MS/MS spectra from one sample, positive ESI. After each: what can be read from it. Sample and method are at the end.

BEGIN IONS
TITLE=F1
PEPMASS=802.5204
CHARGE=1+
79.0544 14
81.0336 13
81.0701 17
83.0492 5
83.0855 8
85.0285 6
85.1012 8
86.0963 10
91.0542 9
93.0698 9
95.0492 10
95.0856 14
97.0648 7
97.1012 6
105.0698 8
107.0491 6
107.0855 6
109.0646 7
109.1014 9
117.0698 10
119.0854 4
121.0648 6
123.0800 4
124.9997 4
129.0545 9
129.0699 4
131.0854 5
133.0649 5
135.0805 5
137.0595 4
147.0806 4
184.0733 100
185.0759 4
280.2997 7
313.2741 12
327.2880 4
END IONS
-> Low-mass fragments fit 131.0854 C10H11+, 117.0698 C9H9+, 109.1014 C8H13+, 107.0855 C8H11+, 105.0698 C8H9+, 97.1012 C7H13+, 95.0856 C7H11+, 93.0698 C7H9+, 91.0542 C7H7+, 86.0963 C5H12N+, 85.1012 C6H13+, 85.0285 C4H5O2+, 83.0855 C6H11+, 81.0701 C6H9+, 79.0544 C6H7+. RT = 481 s

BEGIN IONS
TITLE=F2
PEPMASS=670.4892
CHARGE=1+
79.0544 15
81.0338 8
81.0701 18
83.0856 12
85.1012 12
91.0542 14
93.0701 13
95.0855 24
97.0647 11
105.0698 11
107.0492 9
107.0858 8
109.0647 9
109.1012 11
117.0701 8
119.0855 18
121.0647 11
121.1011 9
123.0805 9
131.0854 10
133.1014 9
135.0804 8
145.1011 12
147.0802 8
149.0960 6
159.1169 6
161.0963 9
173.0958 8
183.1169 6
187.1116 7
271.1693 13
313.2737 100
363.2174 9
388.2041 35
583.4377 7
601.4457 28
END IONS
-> Low-mass fragments fit 159.1169 C12H15+, 145.1011 C11H13+, 133.1014 C10H13+, 131.0854 C10H11+, 121.1011 C9H13+, 119.0855 C9H11+, 117.0701 C9H9+, 109.1012 C8H13+, 107.0858 C8H11+, 105.0698 C8H9+, 95.0855 C7H11+, 93.0701 C7H9+, 91.0542 C7H7+, 85.1012 C6H13+, 83.0856 C6H11+, 81.0701 C6H9+, 81.0338 C5H5O+, 79.0544 C6H7+. RT = 481 s

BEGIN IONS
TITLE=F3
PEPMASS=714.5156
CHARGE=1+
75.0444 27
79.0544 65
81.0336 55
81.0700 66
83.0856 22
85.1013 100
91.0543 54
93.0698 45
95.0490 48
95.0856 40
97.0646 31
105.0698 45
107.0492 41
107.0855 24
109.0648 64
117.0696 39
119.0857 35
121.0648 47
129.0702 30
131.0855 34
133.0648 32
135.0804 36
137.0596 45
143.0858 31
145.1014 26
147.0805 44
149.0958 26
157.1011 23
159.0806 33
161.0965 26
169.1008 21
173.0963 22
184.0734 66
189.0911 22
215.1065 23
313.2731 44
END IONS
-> Low-mass fragments fit 169.1008 C13H13+, 157.1011 C12H13+, 145.1014 C11H13+, 143.0858 C11H11+, 131.0855 C10H11+, 129.0702 C10H9+, 119.0857 C9H11+, 117.0696 C9H9+, 107.0855 C8H11+, 105.0698 C8H9+, 95.0856 C7H11+, 93.0698 C7H9+, 91.0543 C7H7+, 85.1013 C6H13+, 83.0856 C6H11+, 81.0700 C6H9+, 79.0544 C6H7+, 75.0444 C3H7O2+. Often a marker: 91.0543 (benzyl or tropylium); isomers are possible. RT = 481 s

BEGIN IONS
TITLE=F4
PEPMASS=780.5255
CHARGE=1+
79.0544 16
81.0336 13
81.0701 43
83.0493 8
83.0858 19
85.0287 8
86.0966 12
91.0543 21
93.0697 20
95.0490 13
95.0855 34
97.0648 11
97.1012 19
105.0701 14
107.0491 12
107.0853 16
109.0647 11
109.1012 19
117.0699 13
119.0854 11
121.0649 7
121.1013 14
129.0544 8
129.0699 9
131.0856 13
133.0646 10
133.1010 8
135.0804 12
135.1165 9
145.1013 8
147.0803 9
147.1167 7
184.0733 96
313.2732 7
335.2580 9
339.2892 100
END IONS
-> Low-mass fragments fit 147.1167 C11H15+, 145.1013 C11H13+, 135.1165 C10H15+, 133.1010 C10H13+, 131.0856 C10H11+, 129.0699 C10H9+, 121.1013 C9H13+, 119.0854 C9H11+, 117.0699 C9H9+, 109.1012 C8H13+, 107.0853 C8H11+, 105.0701 C8H9+, 97.1012 C7H13+, 95.0855 C7H11+, 93.0697 C7H9+, 91.0543 C7H7+, 86.0966 C5H12N+, 85.0287 C4H5O2+, 83.0858 C6H11+, 81.0701 C6H9+, 79.0544 C6H7+. Often a marker: 91.0543 (benzyl or tropylium); isomers are possible. RT = 478 s

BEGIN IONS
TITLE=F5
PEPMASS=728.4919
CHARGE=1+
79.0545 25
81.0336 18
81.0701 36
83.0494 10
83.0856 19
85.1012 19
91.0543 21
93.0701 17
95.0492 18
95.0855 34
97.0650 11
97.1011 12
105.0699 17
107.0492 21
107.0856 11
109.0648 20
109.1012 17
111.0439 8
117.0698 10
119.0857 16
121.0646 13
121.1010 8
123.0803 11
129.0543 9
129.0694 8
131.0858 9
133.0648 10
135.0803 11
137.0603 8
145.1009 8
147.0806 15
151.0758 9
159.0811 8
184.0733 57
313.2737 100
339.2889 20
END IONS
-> Low-mass fragments fit 145.1009 C11H13+, 131.0858 C10H11+, 129.0694 C10H9+, 121.1010 C9H13+, 119.0857 C9H11+, 117.0698 C9H9+, 109.1012 C8H13+, 107.0856 C8H11+, 105.0699 C8H9+, 97.1011 C7H13+, 97.0650 C6H9O+, 95.0855 C7H11+, 93.0701 C7H9+, 91.0543 C7H7+, 85.1012 C6H13+, 83.0856 C6H11+, 83.0494 C5H7O+, 81.0701 C6H9+, 79.0545 C6H7+. Often a marker: 91.0543 (benzyl or tropylium); isomers are possible. RT = 478 s

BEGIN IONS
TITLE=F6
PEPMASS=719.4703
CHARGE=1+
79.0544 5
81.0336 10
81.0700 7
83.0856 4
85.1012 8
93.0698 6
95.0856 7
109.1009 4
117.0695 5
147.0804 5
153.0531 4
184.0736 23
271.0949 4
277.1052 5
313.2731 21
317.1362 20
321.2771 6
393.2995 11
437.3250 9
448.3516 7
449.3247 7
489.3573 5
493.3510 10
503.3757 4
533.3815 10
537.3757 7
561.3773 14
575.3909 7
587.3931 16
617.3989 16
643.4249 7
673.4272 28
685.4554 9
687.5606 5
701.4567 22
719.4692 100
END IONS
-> Candidate ion formulas, none certain: C36H67N2O12+ (score 0.17, explains 96%). Neutral losses: H2O to 701.4567, C2H6O to 673.4272. Low-mass fragments fit 117.0695 C9H9+, 109.1009 C8H13+, 95.0856 C7H11+, 93.0698 C7H9+, 85.1012 C6H13+, 83.0856 C6H11+, 81.0700 C6H9+, 79.0544 C6H7+. RT = 481 s

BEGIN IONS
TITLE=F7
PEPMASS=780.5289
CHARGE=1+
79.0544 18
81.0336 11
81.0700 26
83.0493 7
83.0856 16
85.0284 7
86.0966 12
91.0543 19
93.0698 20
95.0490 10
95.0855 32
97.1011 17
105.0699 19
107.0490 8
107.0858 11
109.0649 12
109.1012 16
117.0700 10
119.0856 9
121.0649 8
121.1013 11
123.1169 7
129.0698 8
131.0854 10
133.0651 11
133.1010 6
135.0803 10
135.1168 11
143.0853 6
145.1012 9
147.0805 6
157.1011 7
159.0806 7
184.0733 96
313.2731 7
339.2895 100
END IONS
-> Low-mass fragments fit 157.1011 C12H13+, 145.1012 C11H13+, 143.0853 C11H11+, 135.1168 C10H15+, 133.1010 C10H13+, 131.0854 C10H11+, 129.0698 C10H9+, 123.1169 C9H15+, 121.1013 C9H13+, 121.0649 C8H9O+, 119.0856 C9H11+, 117.0700 C9H9+, 109.1012 C8H13+, 107.0858 C8H11+, 105.0699 C8H9+, 97.1011 C7H13+, 95.0855 C7H11+, 93.0698 C7H9+, 91.0543 C7H7+, 86.0966 C5H12N+, 85.0284 C4H5O2+, 83.0856 C6H11+, 81.0700 C6H9+, 79.0544 C6H7+. Often a marker: 91.0543 (benzyl or tropylium); isomers are possible. RT = 482 s

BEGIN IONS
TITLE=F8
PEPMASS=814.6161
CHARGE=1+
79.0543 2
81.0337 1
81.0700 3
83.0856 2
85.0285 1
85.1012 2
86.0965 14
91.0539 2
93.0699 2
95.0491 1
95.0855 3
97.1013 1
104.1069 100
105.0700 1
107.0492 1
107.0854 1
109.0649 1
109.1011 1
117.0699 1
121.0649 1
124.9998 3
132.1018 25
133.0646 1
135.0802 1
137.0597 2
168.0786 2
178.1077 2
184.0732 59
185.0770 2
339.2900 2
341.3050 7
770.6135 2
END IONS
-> Low-mass fragments fit 104.1069 C5H14NO+, 86.0965 C5H12N+. Often a marker: 104.1069 (choline); isomers are possible. RT = 480 s

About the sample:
Sample origin: Tunicata
MS platform: 6545 Q-TOF LC/MS
Preparation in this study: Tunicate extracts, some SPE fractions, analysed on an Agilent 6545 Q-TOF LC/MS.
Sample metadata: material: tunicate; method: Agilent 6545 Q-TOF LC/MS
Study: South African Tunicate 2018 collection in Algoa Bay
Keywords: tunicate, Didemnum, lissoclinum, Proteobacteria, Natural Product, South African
